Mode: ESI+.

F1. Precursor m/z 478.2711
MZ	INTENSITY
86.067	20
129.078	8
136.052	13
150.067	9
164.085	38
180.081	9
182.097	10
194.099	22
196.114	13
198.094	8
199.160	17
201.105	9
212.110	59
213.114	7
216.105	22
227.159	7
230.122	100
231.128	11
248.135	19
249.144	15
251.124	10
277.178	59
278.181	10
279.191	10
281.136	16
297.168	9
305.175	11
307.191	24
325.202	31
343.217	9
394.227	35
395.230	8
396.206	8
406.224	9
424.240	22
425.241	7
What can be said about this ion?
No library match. No confident formula. Losses from the precursor: 3 H2O to 424.240. Retention 1.8 min.

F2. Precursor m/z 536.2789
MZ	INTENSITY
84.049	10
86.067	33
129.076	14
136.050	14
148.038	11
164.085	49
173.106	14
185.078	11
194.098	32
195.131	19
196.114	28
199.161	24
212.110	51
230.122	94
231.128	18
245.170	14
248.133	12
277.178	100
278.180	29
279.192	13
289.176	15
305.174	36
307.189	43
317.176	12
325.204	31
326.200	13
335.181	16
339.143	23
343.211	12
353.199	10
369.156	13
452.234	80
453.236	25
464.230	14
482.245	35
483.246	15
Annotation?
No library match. No confident formula. Losses from the precursor: 3 H2O to 482.245. Retention 1.8 min.

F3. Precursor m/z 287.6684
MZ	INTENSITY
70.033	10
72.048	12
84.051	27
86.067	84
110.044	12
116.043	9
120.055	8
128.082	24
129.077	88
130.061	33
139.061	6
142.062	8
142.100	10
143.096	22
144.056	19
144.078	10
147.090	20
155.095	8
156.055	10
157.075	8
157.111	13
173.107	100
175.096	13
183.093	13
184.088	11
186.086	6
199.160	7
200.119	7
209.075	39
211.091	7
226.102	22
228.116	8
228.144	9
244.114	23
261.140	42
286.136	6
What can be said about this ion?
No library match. No confident formula. Retention 1.8 min.

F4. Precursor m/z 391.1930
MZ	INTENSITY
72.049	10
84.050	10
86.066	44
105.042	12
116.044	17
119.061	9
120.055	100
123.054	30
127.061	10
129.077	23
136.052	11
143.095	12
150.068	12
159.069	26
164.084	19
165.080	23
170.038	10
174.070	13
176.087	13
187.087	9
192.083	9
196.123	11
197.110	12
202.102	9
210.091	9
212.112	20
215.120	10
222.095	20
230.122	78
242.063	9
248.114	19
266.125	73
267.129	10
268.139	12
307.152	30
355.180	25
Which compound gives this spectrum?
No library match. No confident formula. Retention 1.8 min.

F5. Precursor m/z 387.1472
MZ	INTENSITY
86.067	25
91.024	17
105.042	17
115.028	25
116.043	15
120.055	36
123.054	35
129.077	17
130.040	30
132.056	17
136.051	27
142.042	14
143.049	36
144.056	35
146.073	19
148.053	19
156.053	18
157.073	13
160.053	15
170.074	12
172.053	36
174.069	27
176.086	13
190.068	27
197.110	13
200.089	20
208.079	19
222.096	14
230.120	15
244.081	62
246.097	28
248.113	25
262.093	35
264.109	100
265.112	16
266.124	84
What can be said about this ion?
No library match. No confident formula. Low-mass fragments fit 130.040 C7H4N3+, 120.055 C6H6N3+. Retention 1.9 min.

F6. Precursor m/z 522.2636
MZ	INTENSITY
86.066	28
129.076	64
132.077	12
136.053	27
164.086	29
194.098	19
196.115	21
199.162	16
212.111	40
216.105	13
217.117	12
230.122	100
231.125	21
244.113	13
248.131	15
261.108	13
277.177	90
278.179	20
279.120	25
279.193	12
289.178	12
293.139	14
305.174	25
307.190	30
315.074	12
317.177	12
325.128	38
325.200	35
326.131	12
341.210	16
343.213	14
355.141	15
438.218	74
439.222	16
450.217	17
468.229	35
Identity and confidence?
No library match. Candidate ion formulas, none certain: C26H40N3O6S+ (score 0.09, explains 89%). Losses from the precursor: 3 H2O to 468.229. Retention 2.0 min.

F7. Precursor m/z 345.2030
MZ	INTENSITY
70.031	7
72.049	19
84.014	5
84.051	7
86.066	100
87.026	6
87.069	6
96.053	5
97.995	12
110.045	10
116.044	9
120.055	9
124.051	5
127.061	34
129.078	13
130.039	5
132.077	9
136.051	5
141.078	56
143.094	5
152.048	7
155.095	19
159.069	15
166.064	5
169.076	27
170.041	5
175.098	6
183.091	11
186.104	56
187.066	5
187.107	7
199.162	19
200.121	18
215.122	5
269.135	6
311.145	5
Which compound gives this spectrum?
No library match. No confident formula. Low-mass fragments fit 130.039 C7H4N3+, 120.055 C6H6N3+. Retention 2.0 min.

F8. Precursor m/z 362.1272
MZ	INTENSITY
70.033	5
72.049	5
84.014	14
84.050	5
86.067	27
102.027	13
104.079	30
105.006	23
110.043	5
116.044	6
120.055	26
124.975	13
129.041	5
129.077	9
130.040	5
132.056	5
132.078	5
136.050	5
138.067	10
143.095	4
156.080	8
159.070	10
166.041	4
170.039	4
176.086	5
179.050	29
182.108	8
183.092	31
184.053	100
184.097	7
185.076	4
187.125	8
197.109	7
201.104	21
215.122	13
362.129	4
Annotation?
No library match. No confident formula. Low-mass fragments fit 130.040 C7H4N3+, 120.055 C6H6N3+. Retention 2.1 min.

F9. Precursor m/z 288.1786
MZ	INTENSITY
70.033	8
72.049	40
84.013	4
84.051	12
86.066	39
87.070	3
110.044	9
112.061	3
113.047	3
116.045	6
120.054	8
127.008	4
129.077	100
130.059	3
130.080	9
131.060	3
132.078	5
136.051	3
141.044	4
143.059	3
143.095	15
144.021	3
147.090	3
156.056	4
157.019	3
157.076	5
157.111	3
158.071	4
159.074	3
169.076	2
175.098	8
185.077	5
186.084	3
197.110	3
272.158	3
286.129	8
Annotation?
Reads as magnesium adduct ion (MgC13H28O5+). (p = 0.64). Retention 2.1 min.

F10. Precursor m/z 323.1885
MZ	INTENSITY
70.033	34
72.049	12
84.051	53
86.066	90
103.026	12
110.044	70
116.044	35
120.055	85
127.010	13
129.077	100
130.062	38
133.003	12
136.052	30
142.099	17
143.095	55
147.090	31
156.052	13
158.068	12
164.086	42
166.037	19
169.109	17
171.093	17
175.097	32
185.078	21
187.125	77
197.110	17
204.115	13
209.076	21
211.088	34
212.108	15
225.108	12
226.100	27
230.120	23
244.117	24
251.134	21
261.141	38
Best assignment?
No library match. No confident formula. Low-mass fragments fit 120.055 C6H6N3+. Retention 2.3 min.

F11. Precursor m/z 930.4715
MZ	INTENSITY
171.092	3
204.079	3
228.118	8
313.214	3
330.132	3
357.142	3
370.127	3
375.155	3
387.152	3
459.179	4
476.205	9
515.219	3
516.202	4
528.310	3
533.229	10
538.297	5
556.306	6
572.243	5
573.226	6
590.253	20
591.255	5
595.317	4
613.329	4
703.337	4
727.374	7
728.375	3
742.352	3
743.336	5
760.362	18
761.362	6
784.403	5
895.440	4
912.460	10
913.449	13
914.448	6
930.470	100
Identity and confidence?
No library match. No confident formula. Losses from the precursor: H2O to 912.460. Low-mass fragments fit 171.092 C11H11N2+. Retention 2.4 min.

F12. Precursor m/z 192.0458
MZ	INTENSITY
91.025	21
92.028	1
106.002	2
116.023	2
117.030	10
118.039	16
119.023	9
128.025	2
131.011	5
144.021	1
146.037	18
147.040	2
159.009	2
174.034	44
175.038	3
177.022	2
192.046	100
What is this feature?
Best ion formula, uncertain: C10H7FNO2+. (p = 0.51). Retention 2.5 min.
Peaks: m/z 146.037 C9H6O2+•; m/z 174.034 C10H5FNO+ (loss of H2O); m/z 192.046 C10H7FNO2+ (precursor)

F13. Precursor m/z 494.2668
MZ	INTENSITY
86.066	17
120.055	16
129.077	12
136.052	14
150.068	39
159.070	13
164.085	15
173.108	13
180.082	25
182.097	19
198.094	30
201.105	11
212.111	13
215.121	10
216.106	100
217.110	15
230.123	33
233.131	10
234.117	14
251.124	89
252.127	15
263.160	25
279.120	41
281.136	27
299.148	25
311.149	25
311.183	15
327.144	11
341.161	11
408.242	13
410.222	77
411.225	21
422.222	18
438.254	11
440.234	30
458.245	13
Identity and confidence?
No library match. No confident formula. Losses from the precursor: 2 H2O to 458.245, 3 H2O to 440.234. Low-mass fragments fit 173.108 C11H13N2+. Retention 2.6 min.

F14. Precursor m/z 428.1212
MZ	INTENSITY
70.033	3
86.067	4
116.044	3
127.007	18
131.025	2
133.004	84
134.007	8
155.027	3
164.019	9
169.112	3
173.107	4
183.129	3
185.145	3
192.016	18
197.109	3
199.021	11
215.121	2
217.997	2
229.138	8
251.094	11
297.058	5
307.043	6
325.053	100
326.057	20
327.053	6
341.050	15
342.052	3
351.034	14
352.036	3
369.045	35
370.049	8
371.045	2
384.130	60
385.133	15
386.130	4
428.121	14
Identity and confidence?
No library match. No confident formula. Losses from the precursor: CO2 to 384.130, C3H9N to 369.045. Retention 2.8 min.

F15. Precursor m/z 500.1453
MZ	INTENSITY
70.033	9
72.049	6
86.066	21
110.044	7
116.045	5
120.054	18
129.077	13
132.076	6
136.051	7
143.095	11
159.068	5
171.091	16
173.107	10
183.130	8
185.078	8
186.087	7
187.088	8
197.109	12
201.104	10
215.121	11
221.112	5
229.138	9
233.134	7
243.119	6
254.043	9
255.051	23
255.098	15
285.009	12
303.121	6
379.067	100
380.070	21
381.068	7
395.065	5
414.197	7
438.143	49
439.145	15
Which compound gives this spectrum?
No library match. No confident formula. Low-mass fragments fit 173.107 C11H13N2+, 171.091 C11H11N2+. Retention 2.9 min.

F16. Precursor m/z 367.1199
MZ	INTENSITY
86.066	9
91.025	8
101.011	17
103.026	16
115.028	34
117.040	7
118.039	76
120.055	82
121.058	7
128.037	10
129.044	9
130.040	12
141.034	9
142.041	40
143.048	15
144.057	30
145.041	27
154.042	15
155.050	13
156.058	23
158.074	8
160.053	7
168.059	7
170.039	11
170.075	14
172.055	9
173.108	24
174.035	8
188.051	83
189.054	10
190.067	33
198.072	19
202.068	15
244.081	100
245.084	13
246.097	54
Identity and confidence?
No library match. No confident formula. Low-mass fragments fit 129.044 C8H5N2+, 120.055 C6H6N3+. Retention 2.9 min.

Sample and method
Organism: Connopus acervatus
Instrument: impact HD
Sample metadata: material: mushroom fruiting body tissue; extract: methanol; setting: wild collected, mushroom festival, rural
Study: Mount Pisgah Mushrooms 2019 Samples
Tags: Mushrooms, Mount Pisgah
MassIVE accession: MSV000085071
